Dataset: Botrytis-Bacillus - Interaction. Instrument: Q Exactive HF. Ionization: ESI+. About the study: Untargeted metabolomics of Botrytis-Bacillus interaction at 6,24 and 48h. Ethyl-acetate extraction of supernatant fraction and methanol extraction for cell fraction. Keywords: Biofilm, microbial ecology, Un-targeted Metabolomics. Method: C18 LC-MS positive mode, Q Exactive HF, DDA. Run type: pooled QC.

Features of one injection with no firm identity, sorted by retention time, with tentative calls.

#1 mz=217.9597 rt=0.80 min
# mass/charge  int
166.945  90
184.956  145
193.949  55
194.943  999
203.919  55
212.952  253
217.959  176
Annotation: Likely inorganic or metal-containing ion. Confidence 0.80.

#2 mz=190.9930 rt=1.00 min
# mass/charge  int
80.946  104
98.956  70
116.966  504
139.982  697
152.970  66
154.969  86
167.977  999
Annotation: Likely inorganic or metal-containing ion. Confidence 0.80.

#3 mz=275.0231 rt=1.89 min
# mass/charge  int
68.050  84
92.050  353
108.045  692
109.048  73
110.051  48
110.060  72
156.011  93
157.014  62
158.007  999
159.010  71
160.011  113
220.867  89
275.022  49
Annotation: By mass alone: 68.050 C4H6N+. Ranked ion formulas (unconfirmed): C11H7N4O3S+, score 0.62. The first would be C11H6N4O3S as [M+H]+. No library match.
